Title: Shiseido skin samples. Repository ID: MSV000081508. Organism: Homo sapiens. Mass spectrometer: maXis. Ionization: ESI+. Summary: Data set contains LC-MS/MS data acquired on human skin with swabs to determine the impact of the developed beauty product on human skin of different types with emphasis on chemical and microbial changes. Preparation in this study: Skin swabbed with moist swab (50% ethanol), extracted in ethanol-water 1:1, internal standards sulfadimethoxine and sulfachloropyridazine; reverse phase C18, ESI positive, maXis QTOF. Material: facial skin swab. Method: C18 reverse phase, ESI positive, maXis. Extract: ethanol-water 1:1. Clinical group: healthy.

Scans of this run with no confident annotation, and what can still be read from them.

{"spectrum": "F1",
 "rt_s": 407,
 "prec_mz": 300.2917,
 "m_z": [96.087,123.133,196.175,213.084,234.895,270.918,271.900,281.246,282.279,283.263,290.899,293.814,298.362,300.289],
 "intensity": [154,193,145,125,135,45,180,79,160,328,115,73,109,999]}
Best ion formula, uncertain: C18H38NO2+.

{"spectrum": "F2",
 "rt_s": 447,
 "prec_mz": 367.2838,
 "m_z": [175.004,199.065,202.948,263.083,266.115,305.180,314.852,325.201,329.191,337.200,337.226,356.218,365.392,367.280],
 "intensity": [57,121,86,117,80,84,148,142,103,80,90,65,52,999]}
Best ion formula, uncertain: C20H40NaO4+. Another ion of the same compound would help confirm this.

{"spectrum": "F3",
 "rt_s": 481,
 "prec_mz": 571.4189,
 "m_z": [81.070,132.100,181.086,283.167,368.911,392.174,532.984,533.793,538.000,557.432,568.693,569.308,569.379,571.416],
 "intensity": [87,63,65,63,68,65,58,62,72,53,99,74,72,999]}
Best ion formula, uncertain: C30H60NaO8+. Another ion of the same compound would help confirm this.

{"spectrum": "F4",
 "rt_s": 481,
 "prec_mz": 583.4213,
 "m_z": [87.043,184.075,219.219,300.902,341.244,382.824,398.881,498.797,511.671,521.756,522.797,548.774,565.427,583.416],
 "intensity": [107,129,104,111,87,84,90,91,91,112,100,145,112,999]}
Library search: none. No confident formula. By mass alone: 87.043 C4H7O2+.

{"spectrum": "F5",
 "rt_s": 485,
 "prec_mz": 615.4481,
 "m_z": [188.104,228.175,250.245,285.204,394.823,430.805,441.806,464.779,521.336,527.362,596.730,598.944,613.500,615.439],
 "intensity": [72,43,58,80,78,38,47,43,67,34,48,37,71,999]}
Best ion formula, uncertain: C32H64NaO9+. Another ion of the same compound would help confirm this.

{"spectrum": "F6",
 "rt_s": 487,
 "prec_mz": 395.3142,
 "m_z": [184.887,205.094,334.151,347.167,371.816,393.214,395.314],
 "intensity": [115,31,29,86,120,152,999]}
Best ion formula, uncertain: C24H43O4+. A better scan would help confirm this.

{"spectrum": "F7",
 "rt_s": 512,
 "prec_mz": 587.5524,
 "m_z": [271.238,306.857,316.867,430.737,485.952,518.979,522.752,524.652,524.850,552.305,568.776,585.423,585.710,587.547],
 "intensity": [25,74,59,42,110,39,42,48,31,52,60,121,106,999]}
Composition C36H72N2NaO2+; not identified further. Another ion of the same compound would help confirm this.

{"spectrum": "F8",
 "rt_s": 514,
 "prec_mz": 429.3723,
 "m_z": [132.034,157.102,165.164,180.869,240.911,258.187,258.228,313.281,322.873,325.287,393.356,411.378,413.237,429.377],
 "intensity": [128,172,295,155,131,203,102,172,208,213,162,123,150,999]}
Best ion formula, uncertain: C29H49O2+. A better scan would help confirm this.

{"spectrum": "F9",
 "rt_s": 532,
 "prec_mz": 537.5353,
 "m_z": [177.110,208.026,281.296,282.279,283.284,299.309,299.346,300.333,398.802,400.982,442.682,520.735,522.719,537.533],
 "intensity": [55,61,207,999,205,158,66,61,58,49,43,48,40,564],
 "ion": ["","","C18H37N2+","C18H36NO+","","C18H39N2O+","C19H43N2+","","","","","","","C34H69N2O2+ (precursor)"]}
[M+H]+ of C34H68N2O2; a weak lead is N-[2-(hexadecanoylamino)ethyl]hexadecanamide, CCCCCCCCCCCCCCCC(=O)NCCNC(=O)CCCCCCCCCCCCCCC or something close to it. (p = 0.68).
Chance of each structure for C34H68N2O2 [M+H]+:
- 0.68 N-[2-(hexadecanoylamino)ethyl]hexadecanamide, CCCCCCCCCCCCCCCC(=O)NCCNC(=O)CCCCCCCCCCCCCCC
- 0.32 not listed

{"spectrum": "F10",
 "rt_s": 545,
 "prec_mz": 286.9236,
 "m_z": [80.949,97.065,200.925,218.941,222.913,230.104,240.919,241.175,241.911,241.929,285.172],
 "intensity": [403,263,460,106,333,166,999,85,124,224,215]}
Likely inorganic or metal-containing ion. A better scan would help confirm this. (p = 0.74)

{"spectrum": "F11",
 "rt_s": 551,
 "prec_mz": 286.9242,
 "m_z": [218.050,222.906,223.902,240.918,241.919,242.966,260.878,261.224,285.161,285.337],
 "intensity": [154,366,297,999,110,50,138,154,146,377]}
Likely inorganic or metal-containing ion. A better scan would help confirm this. (p = 0.76)

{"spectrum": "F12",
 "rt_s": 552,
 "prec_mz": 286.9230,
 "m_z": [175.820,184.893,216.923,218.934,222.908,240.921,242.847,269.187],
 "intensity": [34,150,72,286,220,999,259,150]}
Likely inorganic or metal-containing ion. (p = 0.80)

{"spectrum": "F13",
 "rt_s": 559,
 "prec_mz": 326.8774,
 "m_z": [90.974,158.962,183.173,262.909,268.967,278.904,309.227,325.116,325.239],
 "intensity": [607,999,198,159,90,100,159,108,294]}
Likely inorganic or metal-containing ion. A better scan would help confirm this. (p = 0.75)

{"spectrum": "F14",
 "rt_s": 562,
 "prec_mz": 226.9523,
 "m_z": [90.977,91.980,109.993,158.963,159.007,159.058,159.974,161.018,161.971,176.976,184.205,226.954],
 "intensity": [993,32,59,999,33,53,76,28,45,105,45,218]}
Likely inorganic or metal-containing ion. (p = 0.80)

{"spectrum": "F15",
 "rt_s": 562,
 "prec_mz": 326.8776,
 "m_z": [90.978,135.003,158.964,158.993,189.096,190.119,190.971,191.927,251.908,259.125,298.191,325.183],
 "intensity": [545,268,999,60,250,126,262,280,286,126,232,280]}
Likely inorganic or metal-containing ion. A better scan would help confirm this. (p = 0.76)

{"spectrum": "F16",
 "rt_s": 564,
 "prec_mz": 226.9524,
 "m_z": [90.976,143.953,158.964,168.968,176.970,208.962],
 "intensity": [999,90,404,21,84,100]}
Likely salt cluster ion: C3HO4F3Na3+. (p = 0.97)

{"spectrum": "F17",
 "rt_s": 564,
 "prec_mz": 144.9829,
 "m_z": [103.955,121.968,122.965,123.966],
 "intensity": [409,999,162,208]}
Likely inorganic or metal-containing ion. (p = 0.80)

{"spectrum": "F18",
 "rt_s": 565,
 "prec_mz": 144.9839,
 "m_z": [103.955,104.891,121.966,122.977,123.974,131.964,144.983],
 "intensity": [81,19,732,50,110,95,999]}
Composition C5H2N2NaS+; not identified further. A better scan would help confirm this.

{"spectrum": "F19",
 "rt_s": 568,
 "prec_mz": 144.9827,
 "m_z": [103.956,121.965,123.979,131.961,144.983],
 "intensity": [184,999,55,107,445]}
Best ion formula, uncertain: C5H2N2NaS+. A better scan would help confirm this. Much of the strong signal is not assigned to this ion.

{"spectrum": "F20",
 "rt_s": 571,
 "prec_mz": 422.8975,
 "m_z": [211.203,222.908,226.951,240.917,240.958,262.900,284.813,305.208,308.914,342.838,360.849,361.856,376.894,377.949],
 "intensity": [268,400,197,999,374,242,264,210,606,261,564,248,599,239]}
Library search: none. Ranked ion formulas (unconfirmed): C11H8BrN2O7S2+ 0.09. Neutral losses: CH2O2 to 376.894.

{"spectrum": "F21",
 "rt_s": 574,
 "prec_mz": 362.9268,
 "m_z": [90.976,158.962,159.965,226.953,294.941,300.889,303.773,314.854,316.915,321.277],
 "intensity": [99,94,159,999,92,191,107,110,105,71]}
Likely inorganic or metal-containing ion. A better scan would help confirm this. (p = 0.67)

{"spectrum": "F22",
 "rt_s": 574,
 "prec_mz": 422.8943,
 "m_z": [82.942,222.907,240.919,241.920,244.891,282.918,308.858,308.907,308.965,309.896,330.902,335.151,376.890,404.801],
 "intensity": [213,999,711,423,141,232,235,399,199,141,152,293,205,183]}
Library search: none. Ranked ion formulas (unconfirmed): C11H8BrN2O7S2+ 0.14. Neutral losses: CH2O2 to 376.890.

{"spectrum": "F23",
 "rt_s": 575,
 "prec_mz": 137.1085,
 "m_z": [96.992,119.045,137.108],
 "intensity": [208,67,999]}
Best ion formula, uncertain: C8H13N2+. A better scan would help confirm this.

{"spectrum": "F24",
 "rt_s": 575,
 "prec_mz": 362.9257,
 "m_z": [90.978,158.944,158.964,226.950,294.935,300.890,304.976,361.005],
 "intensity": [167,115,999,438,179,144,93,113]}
Likely inorganic or metal-containing ion. (p = 0.80)

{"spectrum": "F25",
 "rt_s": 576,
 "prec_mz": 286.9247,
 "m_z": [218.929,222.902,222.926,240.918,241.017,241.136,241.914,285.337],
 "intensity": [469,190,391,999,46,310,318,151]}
Likely inorganic or metal-containing ion. A better scan would help confirm this. (p = 0.77)

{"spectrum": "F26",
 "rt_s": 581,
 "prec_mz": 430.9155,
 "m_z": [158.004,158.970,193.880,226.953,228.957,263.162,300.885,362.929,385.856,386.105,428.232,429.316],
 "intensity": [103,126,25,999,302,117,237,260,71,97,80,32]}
Likely inorganic or metal-containing ion. A better scan would help confirm this. (p = 0.73)

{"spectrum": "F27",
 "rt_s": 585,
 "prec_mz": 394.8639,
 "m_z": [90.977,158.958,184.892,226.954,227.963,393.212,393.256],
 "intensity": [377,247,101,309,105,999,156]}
Likely inorganic or metal-containing ion. A better scan would help confirm this. (p = 0.70)

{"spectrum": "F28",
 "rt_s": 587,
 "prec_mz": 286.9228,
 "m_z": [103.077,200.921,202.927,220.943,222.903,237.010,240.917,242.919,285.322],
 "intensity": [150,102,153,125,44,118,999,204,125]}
Likely inorganic or metal-containing ion. A better scan would help confirm this. (p = 0.72)

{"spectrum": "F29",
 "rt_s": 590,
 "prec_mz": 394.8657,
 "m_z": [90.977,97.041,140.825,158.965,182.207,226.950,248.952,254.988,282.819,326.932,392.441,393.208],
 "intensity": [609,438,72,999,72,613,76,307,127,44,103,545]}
Likely inorganic or metal-containing ion. (p = 0.80)

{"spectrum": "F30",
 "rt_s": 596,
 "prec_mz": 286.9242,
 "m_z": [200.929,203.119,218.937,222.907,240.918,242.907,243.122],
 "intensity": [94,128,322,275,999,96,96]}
Likely inorganic or metal-containing ion. (p = 0.80)

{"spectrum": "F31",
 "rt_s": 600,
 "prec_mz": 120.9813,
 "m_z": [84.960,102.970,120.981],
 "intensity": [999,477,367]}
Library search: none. No confident formula. Neutral losses: H2O to 102.970, 2 H2O to 84.960.
